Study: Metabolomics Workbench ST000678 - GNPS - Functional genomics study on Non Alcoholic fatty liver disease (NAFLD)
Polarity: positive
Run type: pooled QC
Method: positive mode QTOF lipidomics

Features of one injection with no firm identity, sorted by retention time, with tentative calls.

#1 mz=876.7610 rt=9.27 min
559.4700 3 C36H63O4+
575.5019 24 C37H67O4+
576.5055 5
577.4860 39
589.5156 5 C38H69O4+
591.5139 5
601.5198 4 C39H69O4+
603.5340 19 C39H71O4+
604.5363 3
605.5126 20 C38H69O5+
841.7263 20 C54H97O6+ (H2O + NH3 lost)
858.7644 3
859.7377 3 C54H99O7+ (NH3 lost)
876.7654 100 C54H102NO7+ precursor
ID: Tentative composition C54H102NO7+.

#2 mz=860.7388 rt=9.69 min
88.1127 5
313.2721 3 C19H37O3+
339.2897 4 C21H39O3+
547.4724 5 C35H63O4+
549.4859 30 C35H65O4+
561.4482 3 C35H61O5+
573.4867 3 C37H65O4+
575.5012 16 C37H67O4+
577.5183 30 C37H69O4+
587.4731 2
603.5294 2
825.6923 3 C53H93O6+ (H2O + NH3 lost)
843.7014 15
860.7386 100 C53H98NO7+ precursor
ID: Tentative composition C53H98NO7+.

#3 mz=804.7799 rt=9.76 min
284.2957 11 C18H38NO+
504.5145 14 C34H66NO+
505.4264 23
507.4408 23 C32H59O4+
519.4419 15
522.5248 100 C34H68NO2+
533.4575 42
535.4727 9 C34H63O4+
540.5357 54 C34H70NO3+
547.4740 19
561.4882 21
573.4883 10
575.5034 9
786.7713 57 C52H100NO3+ (H2O lost)
ID: Tentative composition C52H102NO4+.
Possible structures for C52H101NO4 [M+H]+ (probability): CCCCCCCCC=CCCCCCCCC(=O)OCC(NC(=O)CCCCCCCCCCCCCCC)C(O)CCCCCCCCCCCCCCC (in silico) 14%; other 86%

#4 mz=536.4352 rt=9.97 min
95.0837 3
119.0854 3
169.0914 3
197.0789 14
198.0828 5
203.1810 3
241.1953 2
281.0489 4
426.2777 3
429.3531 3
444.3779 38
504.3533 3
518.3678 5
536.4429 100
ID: Small ions: 119.0854 C9H11+.

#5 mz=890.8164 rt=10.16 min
88.1130 18
575.5078 1
577.5186 26 C37H69O4+
579.5301 2
591.5010 2 C37H67O5+
603.5324 3 C39H71O4+
605.5516 5 C39H73O4+
617.5175 1
873.7500 4
887.9666 1
890.8052 100
ID: The ion is C56H108NO6+. This scan alone may not settle the call.

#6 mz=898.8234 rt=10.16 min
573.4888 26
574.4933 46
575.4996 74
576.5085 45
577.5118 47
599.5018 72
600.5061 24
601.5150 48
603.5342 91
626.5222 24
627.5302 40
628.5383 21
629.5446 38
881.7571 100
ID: Tentative composition C58H108NO5+.

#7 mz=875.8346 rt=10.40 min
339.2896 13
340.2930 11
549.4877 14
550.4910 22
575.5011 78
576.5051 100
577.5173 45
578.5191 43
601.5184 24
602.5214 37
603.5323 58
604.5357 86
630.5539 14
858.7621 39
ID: Tentative composition C57H109O5+. The selected precursor is its M+2 isotope peak.

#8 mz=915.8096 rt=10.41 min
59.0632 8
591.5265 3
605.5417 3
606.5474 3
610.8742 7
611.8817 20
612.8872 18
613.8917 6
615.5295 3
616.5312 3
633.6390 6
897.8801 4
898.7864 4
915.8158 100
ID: Tentative composition C57H107N2O6+. Another ion of the same compound would help confirm this.
